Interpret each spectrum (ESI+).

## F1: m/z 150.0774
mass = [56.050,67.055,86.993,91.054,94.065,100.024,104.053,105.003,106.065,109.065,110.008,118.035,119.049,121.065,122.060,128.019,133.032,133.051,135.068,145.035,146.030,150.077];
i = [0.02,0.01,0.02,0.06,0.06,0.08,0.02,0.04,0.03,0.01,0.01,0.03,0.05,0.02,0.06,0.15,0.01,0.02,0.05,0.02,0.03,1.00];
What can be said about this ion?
Best ion formula, uncertain: C6H8N5+. RT 22 s.

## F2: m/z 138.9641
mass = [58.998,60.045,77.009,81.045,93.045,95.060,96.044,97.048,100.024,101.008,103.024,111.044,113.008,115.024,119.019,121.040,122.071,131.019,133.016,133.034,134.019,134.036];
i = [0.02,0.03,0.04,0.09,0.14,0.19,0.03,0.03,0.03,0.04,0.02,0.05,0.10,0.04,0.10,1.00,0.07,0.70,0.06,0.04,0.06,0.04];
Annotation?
Reads as inorganic or metal-containing ion. This scan alone may not settle the call. (p = 0.76). RT 21 s.

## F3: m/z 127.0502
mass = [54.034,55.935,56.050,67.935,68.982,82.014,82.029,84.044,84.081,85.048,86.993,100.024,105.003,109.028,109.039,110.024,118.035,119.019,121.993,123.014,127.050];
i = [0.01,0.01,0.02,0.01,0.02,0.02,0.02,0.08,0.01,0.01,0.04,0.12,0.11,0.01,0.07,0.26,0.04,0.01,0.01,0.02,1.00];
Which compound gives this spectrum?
[M+H]+ of C5H6N2O2, probably Thymine, Cc1cnc(O)nc1O. (p = 0.84). RT 25 s.
Ranked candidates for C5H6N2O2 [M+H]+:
  Thymine, Cc1cnc(O)nc1O 0.84
  something else 0.16
Peaks:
  127.050 precursor
  110.024 C5H4NO2+ (loss of NH3)
  109.039 C5H5N2O+ (loss of H2O)
  84.044 C4H6NO+ (loss of HNCO)
  82.029 C4H4NO+ (loss of CH3NO)
  56.050 C3H6N+ (loss of C2HNO2)
  54.034 C3H4N+ (loss of C2H3NO2)

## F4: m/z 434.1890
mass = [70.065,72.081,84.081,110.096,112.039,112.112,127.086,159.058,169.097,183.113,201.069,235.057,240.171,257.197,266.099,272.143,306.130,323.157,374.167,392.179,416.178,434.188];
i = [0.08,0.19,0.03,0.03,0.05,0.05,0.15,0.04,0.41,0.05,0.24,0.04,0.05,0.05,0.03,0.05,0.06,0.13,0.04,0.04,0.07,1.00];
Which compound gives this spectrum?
C17H32N5O4S2+; most likely C17H31N5O4S2 as [M+H]+. No structure assigned. (p = 0.87). RT 23 s.
Peaks:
  434.188 precursor
  416.178 C17H30N5O3S2+ (loss of H2O)
  392.179 C15H30N5O3S2+ (loss of C2H2O)
  374.167 C15H28N5O2S2+ (loss of C2H4O2)
  323.157 C12H27N4O2S2+
  306.130 C12H24N3O2S2+
  272.143 C12H22N3O2S+
  266.099 C9H20N3O2S2+
  257.197 C12H25N4O2+
  240.171 C12H22N3O2+
  183.113 C9H15N2O2+
  169.097 C8H13N2O2+
  159.058 C6H11N2OS+
  127.086 C6H11N2O+
  112.112 C7H14N+
  112.039 C5H6NO2+
  110.096 C7H12N+
  84.081 C5H10N+
  72.081 C4H10N+
  70.065 C4H8N+

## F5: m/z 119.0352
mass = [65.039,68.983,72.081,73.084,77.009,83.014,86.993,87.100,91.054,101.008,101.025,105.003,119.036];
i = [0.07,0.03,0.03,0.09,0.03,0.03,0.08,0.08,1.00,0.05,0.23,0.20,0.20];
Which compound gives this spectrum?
Composition C5H3N4+; not identified further. This ion alone may not settle the call. RT 22 s.

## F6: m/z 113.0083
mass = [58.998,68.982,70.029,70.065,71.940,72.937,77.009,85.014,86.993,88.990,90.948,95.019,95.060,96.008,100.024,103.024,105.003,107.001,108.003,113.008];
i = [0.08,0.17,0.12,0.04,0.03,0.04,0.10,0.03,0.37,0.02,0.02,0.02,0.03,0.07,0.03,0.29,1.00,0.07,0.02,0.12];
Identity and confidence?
Reads as magnesium adduct ion (MgC3H5O3+). (p = 0.60). RT 21 s.

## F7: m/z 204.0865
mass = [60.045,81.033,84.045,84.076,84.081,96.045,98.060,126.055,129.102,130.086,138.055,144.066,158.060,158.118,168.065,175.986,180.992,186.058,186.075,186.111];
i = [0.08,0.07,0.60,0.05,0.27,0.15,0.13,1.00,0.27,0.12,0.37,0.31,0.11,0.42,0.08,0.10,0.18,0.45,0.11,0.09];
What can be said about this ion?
[M+H-H2O]+ of C8H15NO6; probably N-acetylglucosamine, CC(=O)NC1C(O)OC(CO)C(O)C1O or a near isomer. Likely class: Organooxygen compounds. (p = 0.72). RT 28 s.
Ranked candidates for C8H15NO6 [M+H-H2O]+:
  N-acetylglucosamine, CC(=O)NC1C(O)OC(CO)C(O)C1O 0.21
  N-Acetyl-D-Mannosamine, CC(=O)NC(C=O)C(O)C(O)C(O)CO 0.05
  something else 0.74
Peaks:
  168.065 C8H10NO3+ (loss of 2 H2O)
  144.066 C6H10NO3+ (loss of C2H4O2)
  138.055 C7H8NO2+ (loss of CH6O3)
  130.086 C6H12NO2+ (loss of C2H2O3)
  126.055 C6H8NO2+ (loss of C2H6O3)
  98.060 C5H8NO+
  96.045 C5H6NO+
  84.081 C5H10N+
  84.045 C4H6NO+
  81.033 C5H5O+
  60.045 C2H6NO+

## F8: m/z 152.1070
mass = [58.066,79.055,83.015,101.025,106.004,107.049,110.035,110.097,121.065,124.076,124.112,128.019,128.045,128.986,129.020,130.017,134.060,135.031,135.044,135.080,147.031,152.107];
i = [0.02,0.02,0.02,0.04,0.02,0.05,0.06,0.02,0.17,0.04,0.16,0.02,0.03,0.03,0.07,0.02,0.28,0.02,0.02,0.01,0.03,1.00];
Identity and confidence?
Composition C9H14NO+; not identified further. This scan alone may not settle the call. RT 29 s.

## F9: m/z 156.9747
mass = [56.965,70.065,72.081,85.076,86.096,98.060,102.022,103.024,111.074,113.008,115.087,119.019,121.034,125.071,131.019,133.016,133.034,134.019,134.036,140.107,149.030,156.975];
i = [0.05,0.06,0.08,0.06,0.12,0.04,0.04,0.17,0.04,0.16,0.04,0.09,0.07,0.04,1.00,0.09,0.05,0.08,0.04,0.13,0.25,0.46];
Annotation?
Unassigned. RT 22 s.

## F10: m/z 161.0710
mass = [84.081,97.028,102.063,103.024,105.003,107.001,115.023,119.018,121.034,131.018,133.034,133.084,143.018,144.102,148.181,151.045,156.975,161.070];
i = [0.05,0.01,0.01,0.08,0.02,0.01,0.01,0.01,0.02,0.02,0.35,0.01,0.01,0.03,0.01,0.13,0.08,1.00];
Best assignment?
By mass alone: 84.081 C5H10N+. RT 26 s.

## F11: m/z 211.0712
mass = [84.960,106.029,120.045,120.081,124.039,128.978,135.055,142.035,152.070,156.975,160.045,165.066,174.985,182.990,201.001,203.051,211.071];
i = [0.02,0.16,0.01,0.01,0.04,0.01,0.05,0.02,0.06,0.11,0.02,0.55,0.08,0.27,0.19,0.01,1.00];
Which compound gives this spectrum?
C9H11N2O4+; most likely C9H10N2O4 as [M+H]+. No structure assigned. This spectrum alone may not be enough to confirm it. (p = 0.70). RT 23 s.
Ranked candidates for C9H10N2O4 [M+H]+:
  2-hydroxy-3-(pyridine-3-carbonylamino)propanoic acid, O=C(NCC(O)C(=O)O)c1cccnc1 0.47
  something else 0.53
Peaks:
  211.071 precursor
  165.066 C8H9N2O2+ (loss of CH2O2)
  152.070 C8H10NO2+ (loss of CHNO2)
  135.055 C7H7N2O+ (loss of C2H4O3)
  124.039 C6H6NO2+ (loss of C3H5NO2)
  106.029 C6H4NO+

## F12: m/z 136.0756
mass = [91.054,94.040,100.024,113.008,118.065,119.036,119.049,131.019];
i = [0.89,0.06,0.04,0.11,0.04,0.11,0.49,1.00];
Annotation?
Composition C8H10NO+; not identified further. Possibly formed in the source. (p = 0.95). RT 24 s.
Peaks:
  119.049 C8H7O+ (loss of NH3)
  91.054 C7H7+ (loss of CH3NO)

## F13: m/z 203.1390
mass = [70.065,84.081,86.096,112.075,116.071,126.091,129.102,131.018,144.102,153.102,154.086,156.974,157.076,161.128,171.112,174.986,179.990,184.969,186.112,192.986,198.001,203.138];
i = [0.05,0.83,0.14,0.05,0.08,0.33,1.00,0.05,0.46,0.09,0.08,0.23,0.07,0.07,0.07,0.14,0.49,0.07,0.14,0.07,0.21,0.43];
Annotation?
C9H19N2O3+; most likely C9H18N2O3 as [M+H]+. No structure assigned. (p = 0.85). RT 24 s.
Ranked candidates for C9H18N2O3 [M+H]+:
  N(alpha)-acetyl-lysine methyl ester, COC(=O)C(CCCCN)NC(C)=O 0.47
  something else 0.53
Peaks:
  203.138 precursor
  186.112 C9H16NO3+ (loss of NH3)
  171.112 C8H15N2O2+ (loss of CH4O)
  161.128 C7H17N2O2+ (loss of C2H2O)
  154.086 C8H12NO2+ (loss of CH7NO)
  153.102 C8H13N2O+ (loss of CH6O2)
  144.102 C7H14NO2+ (loss of C2H5NO)
  129.102 C6H13N2O+ (loss of C3H6O2)
  126.091 C7H12NO+ (loss of C2H7NO2)
  116.071 C5H10NO2+ (loss of C4H9NO)
  112.075 C6H10NO+ (loss of C3H9NO2)
  86.096 C5H12N+
  84.081 C5H10N+
  70.065 C4H8N+

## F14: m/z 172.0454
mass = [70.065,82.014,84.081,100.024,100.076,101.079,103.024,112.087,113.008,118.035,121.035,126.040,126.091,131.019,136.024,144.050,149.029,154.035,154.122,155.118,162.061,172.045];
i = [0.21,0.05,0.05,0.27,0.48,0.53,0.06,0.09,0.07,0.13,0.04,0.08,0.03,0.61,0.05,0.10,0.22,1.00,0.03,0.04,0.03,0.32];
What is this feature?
Reads as magnesium adduct ion (MgC5H10NO4+). (p = 0.68). RT 21 s.

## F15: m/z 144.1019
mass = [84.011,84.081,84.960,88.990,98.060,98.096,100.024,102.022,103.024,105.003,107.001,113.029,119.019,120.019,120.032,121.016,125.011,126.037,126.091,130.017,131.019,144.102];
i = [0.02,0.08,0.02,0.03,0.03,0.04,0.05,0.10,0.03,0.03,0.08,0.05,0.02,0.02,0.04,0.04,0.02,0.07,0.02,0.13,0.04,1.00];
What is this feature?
Composition C7H14NO2+; not identified further. RT 20 s.

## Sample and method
Source given for the study: environmental samples
Instrument: Q Exactive
Study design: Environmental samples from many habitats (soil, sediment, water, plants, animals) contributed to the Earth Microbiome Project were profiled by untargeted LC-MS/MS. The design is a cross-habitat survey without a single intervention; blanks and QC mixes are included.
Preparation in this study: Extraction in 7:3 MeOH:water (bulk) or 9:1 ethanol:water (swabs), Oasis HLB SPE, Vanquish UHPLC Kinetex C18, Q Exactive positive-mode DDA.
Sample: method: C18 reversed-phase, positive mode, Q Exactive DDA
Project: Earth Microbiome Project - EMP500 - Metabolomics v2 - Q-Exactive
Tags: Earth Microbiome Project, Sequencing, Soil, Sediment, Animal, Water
